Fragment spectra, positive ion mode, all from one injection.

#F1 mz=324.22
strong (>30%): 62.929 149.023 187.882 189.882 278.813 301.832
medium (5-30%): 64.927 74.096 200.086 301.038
By mass alone: 74.096 C4H12N+. RT 1396 s.

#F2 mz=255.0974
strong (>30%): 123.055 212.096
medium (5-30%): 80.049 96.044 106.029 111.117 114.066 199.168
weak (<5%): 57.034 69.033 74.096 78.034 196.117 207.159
By mass alone: 114.066 C4H8N3O+, 96.044 C5H6NO+, 80.049 C5H6N+. RT 1185 s.

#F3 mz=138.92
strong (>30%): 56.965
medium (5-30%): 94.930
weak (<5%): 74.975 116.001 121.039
Likely inorganic or metal-containing ion. RT 945 s.

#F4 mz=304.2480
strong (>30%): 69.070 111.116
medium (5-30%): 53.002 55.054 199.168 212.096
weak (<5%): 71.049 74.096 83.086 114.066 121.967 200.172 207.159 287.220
By mass alone: 111.116 C8H15+, 69.070 C5H9+, 55.054 C4H7+. RT 1091 s.

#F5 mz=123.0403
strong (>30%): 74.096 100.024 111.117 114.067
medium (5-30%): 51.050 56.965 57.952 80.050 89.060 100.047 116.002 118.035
Unknown. RT 1291 s.

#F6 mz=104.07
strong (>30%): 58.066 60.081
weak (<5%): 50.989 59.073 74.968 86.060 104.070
By mass alone: 60.081 C3H10N+, 58.066 C3H8N+. RT 989 s.

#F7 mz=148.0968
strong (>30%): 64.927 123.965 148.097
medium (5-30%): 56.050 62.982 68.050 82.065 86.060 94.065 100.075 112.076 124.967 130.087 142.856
By mass alone: 130.087 C6H12NO2+, 100.075 C5H10NO+, 86.060 C4H8NO+, 56.050 C3H6N+. RT 1003 s.

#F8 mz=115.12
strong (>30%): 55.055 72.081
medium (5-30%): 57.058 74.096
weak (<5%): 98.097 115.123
No annotation. RT 1440 s.

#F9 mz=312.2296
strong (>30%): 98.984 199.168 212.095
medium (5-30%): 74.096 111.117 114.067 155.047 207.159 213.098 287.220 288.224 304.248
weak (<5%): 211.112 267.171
By mass alone: 111.117 C8H15+, 74.096 C4H12N+. RT 1241 s.

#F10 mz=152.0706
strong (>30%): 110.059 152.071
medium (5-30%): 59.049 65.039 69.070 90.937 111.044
By mass alone: 111.044 C6H7O2+, 69.070 C5H9+, 65.039 C5H5+, 59.049 C3H7O+. RT 1290 s.

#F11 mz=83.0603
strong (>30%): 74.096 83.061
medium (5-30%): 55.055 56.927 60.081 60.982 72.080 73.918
By mass alone: 55.055 C4H7+. RT 1006 s.

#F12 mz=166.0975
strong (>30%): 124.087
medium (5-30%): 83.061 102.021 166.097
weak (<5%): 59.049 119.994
By mass alone: 124.087 C6H10N3+, 83.061 C4H7N2+. RT 1438 s.

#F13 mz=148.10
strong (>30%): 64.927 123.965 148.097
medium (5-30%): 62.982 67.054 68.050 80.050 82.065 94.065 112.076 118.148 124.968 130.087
By mass alone: 94.065 C6H8N+, 82.065 C5H8N+, 80.050 C5H6N+. RT 987 s.

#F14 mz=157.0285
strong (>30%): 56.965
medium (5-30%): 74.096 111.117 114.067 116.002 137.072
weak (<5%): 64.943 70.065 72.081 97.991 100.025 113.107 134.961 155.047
Not annotated. RT 1271 s.

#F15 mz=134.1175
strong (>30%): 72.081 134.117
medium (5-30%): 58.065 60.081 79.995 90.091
By mass alone: 90.091 C4H12NO+, 72.081 C4H10N+, 60.081 C3H10N+, 58.065 C3H8N+. RT 1048 s.

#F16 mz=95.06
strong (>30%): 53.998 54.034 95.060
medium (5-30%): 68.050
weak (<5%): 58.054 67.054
By mass alone: 68.050 C4H6N+, 54.034 C3H4N+. RT 1417 s.

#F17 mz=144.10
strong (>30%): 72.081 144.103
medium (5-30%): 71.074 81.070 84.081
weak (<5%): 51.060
By mass alone: 81.070 C6H9+, 72.081 C4H10N+. RT 1236 s.

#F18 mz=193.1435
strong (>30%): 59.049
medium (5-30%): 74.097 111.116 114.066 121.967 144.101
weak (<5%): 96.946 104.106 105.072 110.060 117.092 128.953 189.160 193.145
By mass alone: 74.097 C4H12N+, 59.049 C3H7O+. RT 1071 s.

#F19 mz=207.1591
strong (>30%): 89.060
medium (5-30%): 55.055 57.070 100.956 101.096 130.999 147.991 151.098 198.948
By mass alone: 151.098 C7H11N4+, 101.096 C6H13O+, 89.060 C4H9O2+, 57.070 C4H9+. RT 1325 s.

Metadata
Organism or sample type: Homo sapiens
Instrument: Q Exactive
Smoking: NonSmoker
Material: urine
Clinical group: resistant hypertension patients
Extract: chloroform/methanol/water (1:3:1)
Method: pHILIC, Q Exactive, positive mode MS/MS
Dataset: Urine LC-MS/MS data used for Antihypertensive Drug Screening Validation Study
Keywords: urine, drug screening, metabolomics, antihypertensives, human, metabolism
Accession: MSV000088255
